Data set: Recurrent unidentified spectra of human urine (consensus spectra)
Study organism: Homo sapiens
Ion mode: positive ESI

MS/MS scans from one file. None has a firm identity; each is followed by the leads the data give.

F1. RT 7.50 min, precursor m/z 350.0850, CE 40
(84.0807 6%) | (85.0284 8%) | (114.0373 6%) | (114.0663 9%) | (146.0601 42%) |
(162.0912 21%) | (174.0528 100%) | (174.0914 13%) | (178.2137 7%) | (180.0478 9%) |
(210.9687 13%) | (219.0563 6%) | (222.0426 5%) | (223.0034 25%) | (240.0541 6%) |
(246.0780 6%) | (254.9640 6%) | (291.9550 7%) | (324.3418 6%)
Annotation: Likely Acetaminophen glucuronide, CC(=O)Nc1ccc(OC2OC(C(=O)O)C(O)C(O)C2O)cc1 or a close isomer (C14H17NO8, [M+Na]+). This scan alone may not settle the call.
Structure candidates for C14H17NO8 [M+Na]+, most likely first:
- 31% Acetaminophen glucuronide, CC(=O)Nc1ccc(OC2OC(C(=O)O)C(O)C(O)C2O)cc1
- 7% CC(=O)Nc1ccccc1OC1OC(C(=O)O)C(O)C(O)C1O
- 62% not listed
Fragment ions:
- 84.0807: C5H10N+
- 85.0284: C4H5O2+
- 146.0601: C9H8NO+
- 162.0912: C10H12NO+
- 174.0528: C8H9NNaO2+
- 174.0914: C11H12NO+

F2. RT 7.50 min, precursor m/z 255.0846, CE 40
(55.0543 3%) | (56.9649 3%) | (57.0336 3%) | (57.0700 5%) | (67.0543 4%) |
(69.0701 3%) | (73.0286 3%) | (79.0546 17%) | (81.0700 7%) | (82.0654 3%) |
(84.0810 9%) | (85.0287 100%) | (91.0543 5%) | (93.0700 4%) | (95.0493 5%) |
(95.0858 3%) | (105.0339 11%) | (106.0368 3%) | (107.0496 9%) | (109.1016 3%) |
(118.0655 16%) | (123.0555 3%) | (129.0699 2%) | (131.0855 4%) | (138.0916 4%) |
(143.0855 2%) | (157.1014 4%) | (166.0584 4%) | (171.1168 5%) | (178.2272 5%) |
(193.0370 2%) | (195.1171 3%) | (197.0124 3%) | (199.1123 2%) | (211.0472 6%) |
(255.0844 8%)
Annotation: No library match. No confident formula. Low-mass fragments fit 118.0655 C8H8N+, 95.0493 C6H7O+, 91.0543 C7H7+, 85.0287 C4H5O2+, 84.0810 C5H10N+, 81.0700 C6H9+, 79.0546 C6H7+.

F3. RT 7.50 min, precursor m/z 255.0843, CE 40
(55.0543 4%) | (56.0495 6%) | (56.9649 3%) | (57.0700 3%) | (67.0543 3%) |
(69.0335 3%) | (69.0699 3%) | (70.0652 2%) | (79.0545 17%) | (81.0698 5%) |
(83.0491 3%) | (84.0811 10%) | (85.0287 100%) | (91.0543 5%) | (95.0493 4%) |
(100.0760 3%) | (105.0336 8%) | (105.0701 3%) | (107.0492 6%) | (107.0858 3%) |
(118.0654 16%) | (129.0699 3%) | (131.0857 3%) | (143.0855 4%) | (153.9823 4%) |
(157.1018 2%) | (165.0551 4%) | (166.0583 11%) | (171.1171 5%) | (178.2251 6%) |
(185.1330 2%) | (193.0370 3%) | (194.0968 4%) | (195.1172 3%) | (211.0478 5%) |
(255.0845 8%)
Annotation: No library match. No confident formula. Low-mass fragments fit 118.0654 C8H8N+, 91.0543 C7H7+, 85.0287 C4H5O2+, 84.0811 C5H10N+, 81.0698 C6H9+, 79.0545 C6H7+, 56.0495 C3H6N+.

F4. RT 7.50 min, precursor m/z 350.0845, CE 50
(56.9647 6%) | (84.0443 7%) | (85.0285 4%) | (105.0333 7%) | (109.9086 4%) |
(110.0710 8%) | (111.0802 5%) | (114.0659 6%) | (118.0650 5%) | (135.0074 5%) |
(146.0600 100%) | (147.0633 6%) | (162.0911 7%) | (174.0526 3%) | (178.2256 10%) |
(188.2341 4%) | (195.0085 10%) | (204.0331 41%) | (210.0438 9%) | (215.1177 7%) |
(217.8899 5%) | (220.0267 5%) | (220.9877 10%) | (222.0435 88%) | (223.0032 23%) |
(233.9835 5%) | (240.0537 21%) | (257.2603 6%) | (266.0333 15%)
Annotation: Ion formula C14H17NNaO8+; adduct and structure open. This scan alone may not settle the call. Much of the strong signal is not assigned to this ion.

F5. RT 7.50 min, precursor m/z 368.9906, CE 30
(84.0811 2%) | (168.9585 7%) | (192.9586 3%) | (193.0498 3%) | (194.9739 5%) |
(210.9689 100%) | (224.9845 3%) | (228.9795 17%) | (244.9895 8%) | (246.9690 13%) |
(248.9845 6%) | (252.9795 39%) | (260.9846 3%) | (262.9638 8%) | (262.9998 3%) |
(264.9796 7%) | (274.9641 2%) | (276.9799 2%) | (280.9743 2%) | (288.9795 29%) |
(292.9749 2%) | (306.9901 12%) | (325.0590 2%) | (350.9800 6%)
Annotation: Likely inorganic or metal-containing ion.

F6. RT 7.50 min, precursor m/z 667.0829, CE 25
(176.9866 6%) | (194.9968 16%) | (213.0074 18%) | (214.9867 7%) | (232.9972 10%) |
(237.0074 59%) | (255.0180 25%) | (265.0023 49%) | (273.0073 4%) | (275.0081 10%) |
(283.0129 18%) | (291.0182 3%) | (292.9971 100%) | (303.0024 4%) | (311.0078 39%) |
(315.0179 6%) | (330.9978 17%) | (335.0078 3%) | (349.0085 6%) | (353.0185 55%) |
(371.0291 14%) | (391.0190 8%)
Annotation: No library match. Tentative formulas, best first: C24H29O18P2+ (score 0.24, explains 98%); C29H25NaO15P+ (score 0.18, explains 98%).

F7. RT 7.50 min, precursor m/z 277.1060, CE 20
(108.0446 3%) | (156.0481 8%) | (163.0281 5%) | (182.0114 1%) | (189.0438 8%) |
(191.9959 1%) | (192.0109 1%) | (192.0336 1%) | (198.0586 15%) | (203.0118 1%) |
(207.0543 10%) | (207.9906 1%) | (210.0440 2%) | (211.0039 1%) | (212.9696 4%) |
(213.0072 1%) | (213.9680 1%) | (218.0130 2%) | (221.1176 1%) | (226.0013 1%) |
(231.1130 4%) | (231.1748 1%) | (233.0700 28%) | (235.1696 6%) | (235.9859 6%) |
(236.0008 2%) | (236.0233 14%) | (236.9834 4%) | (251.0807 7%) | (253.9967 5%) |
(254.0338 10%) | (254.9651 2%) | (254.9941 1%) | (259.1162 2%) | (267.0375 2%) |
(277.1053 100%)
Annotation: Probably not a sample metabolite as such: iron adduct ion, FeC7H24N3O3Na+. This scan alone may not settle the call.

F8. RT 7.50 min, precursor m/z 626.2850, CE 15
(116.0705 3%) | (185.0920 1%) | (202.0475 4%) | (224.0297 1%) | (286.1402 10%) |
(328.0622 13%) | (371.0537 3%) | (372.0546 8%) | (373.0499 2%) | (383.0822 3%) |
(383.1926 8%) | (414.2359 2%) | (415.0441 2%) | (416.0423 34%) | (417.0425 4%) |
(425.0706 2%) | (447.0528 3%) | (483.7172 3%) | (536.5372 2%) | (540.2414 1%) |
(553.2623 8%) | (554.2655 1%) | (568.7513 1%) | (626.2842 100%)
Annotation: Tentative composition C32H44N5O4S2+. This scan alone may not settle the call.

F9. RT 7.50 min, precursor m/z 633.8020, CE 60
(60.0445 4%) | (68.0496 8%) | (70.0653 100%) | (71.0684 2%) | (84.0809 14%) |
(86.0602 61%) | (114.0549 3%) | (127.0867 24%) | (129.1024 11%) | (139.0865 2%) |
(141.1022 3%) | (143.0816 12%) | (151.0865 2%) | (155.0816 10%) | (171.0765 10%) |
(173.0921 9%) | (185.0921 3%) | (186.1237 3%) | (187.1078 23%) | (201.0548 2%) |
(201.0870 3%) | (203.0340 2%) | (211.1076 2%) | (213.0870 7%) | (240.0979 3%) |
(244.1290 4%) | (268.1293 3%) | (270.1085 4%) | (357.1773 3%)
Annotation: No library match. No confident formula. Low-mass fragments fit 173.0921 C7H13N2O3+, 171.0765 C7H11N2O3+, 155.0816 C7H11N2O2+, 143.0816 C6H11N2O2+, 129.1024 C6H13N2O+, 127.0867 C6H11N2O+, 86.0602 C4H8NO+, 84.0809 C5H10N+, 70.0653 C4H8N+, 68.0496 C4H6N+.

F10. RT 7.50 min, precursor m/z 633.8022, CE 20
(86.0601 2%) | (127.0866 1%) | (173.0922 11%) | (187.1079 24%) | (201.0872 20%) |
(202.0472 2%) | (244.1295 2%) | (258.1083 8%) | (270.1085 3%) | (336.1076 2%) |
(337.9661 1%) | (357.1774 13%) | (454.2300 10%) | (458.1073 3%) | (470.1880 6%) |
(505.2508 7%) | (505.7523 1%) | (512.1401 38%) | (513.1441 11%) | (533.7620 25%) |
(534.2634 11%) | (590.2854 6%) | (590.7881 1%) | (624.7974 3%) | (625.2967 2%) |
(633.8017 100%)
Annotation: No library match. No confident formula. Low-mass fragments fit 173.0922 C7H13N2O3+, 86.0601 C4H8NO+.

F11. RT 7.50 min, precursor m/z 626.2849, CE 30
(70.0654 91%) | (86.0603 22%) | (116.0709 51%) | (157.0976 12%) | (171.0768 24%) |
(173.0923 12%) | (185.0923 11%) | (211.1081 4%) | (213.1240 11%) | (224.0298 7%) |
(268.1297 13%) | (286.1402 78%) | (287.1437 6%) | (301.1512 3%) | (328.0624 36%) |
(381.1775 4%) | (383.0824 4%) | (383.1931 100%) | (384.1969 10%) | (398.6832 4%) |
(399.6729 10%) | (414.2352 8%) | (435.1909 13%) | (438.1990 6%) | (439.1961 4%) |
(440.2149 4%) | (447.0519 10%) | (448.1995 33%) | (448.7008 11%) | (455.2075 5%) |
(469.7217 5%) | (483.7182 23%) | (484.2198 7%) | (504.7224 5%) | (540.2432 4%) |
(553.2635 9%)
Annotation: Tentative composition C32H44N5O4S2+. This scan alone may not settle the call.
Structure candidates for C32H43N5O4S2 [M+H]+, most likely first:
- 8% CCCOC1CCNC1C(=O)NCc1ccc2c(-c3cccc(C(N)=S)c3)cn(C3CCN(S(=O)(=O)C(C)C)CC3)c2c1
- 6% CCCOC1CNC(C(=O)NCc2ccc3c(-c4cccc(C(N)=S)c4)cn(C4CCN(S(=O)(=O)C(C)C)CC4)c3c2)C1
- 86% not listed
Fragment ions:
- 70.0654: C4H8N+
- 86.0603: C4H8NO+
- 116.0709: C5H10NO2+
- 157.0976: C7H13N2O2+
- 171.0768: C7H11N2O3+
- 173.0923: C7H13N2O3+
- 185.0923: C8H13N2O3+
- 211.1081: C10H15N2O3+
- 213.1240: C10H17N2O3+
- 268.1297: C12H18N3O4+
- 286.1402: C13H24N3S2+
- 383.0824: C18H15N4O4S+
- 383.1931: C18H31N4OS2+
- 414.2352: C19H36N5OS2+
- 438.1990: C20H32N5O2S2+
- 455.2075: C27H35O2S2+
- 484.2198: C25H34N5OS2+

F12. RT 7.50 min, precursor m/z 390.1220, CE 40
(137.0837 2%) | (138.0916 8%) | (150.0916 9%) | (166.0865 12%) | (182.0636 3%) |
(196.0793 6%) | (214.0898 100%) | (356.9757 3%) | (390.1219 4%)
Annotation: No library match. Tentative formulas, best first: C16H24NO8S+ (score 0.84, explains 95%). Assuming C16H24NO8S+: fragments: 214.0898 C10H16NO2S+, 196.0793 C10H14NOS+, 166.0865 C9H12NO2+, 150.0916 C9H12NO+. Precursor loses C6H8O6 to 214.0898.

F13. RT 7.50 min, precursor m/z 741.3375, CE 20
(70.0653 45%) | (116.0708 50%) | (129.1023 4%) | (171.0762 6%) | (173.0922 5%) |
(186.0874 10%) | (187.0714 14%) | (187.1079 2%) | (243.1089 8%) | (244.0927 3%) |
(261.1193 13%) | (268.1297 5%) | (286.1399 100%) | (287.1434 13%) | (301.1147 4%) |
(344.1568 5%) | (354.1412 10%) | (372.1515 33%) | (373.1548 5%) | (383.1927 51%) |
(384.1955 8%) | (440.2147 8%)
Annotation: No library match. Tentative formulas, best first: C36H50N6O9P+ (score 0.10, explains 100%). Low-mass fragments fit 173.0922 C7H13N2O3+, 171.0762 C7H11N2O3+, 116.0708 C5H10NO2+, 70.0653 C4H8N+.

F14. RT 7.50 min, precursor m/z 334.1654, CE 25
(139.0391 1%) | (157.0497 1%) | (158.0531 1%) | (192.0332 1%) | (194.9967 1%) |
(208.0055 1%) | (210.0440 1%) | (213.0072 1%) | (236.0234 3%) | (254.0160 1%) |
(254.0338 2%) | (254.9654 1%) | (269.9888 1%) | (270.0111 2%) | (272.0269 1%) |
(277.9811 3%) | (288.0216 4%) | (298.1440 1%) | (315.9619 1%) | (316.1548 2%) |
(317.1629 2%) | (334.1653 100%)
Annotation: Tentative composition C18H24NO5+.

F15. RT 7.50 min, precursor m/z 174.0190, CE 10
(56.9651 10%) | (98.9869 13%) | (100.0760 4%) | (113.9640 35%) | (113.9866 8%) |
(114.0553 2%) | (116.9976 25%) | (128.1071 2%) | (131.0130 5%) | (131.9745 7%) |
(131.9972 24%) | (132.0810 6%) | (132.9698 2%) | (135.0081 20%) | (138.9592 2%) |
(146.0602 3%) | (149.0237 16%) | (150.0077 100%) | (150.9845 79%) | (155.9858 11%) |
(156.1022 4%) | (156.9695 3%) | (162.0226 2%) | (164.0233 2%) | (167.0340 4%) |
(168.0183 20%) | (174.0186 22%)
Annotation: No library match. No confident formula. Precursor loses C2H5NO2 to 98.9869.
